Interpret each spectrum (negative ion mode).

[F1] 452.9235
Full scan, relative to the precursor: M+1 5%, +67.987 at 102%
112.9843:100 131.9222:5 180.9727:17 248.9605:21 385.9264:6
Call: Reads as inorganic or metal-containing ion. Confidence 0.80. Retention 993 s. Energy setting: 25.

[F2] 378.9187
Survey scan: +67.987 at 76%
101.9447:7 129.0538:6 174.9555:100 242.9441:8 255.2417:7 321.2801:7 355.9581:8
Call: Reads as inorganic or metal-containing ion. Confidence 0.65. Retention 990 s. Energy setting: 25.

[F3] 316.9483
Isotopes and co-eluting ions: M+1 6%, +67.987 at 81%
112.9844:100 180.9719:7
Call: Reads as inorganic or metal-containing ion. Confidence 0.80. Retention 993 s. Energy setting: 25.

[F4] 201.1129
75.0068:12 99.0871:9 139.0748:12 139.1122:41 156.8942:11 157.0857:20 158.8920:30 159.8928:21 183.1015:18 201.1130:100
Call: Best ion formula, uncertain: C10H17O4-. This scan alone may not settle the call. The spectrum may be mixed. Retention 991 s. Energy setting: 25.

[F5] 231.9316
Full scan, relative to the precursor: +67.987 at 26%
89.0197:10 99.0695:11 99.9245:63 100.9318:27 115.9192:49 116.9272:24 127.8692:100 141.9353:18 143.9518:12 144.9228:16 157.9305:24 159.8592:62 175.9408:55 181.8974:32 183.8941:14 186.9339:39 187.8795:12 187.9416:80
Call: Reads as inorganic or metal-containing ion. Confidence 0.80. Retention 992 s. Energy setting: 25.

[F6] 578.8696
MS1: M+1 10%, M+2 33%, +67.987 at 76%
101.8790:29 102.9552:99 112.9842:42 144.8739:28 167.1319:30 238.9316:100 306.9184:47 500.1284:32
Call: Reads as inorganic or metal-containing ion. Confidence 0.80. Retention 991 s. Energy setting: 25.

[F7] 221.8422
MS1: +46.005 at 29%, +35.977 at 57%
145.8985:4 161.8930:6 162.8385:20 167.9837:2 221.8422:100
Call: Reads as inorganic or metal-containing ion. Confidence 0.80. Retention 990 s. Energy setting: 25.

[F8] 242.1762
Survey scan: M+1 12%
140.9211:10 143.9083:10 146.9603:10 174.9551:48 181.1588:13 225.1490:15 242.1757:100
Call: Best ion formula, uncertain: C13H24NO3-. The call may need more than this one scan. Retention 994 s. Energy setting: 25.

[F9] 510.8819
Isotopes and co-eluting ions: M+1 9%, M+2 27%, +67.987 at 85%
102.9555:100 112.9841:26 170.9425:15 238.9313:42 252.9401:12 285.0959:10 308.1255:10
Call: Reads as inorganic or metal-containing ion. Confidence 0.80. Retention 993 s. Energy setting: 25.

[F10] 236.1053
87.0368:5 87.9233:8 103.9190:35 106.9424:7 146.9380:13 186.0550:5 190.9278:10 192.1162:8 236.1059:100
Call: Reads as inorganic or metal-containing ion. Confidence 0.80. The spectrum may be mixed. Retention 990 s. Energy setting: 25.

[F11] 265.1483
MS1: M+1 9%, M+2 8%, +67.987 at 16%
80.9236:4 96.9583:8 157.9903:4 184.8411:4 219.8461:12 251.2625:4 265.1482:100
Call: Reads as inorganic or metal-containing ion. Confidence 0.80. Retention 992 s. Energy setting: 25.

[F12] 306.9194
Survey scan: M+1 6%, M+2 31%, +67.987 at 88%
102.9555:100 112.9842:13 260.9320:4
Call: Reads as inorganic or metal-containing ion. Confidence 0.80. Retention 993 s. Energy setting: 25.

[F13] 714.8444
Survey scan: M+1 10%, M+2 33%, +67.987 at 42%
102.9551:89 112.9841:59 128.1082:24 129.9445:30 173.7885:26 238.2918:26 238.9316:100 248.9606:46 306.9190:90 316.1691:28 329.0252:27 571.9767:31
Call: Likely salt cluster ion: C10H10O20ClNa10-. Confidence 0.67. Retention 992 s. Energy setting: 25.

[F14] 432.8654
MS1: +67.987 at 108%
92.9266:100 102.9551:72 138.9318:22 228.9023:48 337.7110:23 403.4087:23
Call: Reads as inorganic or metal-containing ion. Confidence 0.80. Retention 990 s. Energy setting: 25.

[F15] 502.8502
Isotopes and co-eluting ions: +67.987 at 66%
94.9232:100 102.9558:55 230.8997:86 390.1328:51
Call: Reads as inorganic or metal-containing ion. Confidence 0.80. Retention 990 s. Energy setting: 25.

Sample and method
Organism or sample type: Homo sapiens
MS platform: Thermo Q Exactive Orbitrap
Sample: a blank or control run
Medium: DMEM with 10% fetal bovine serum
Strain: RCC4
Method: negative ion mode
Extract: methanol-chloroform lipid extraction
Genotype: control shRNA (shNC)
Material: renal cancer cells
Project: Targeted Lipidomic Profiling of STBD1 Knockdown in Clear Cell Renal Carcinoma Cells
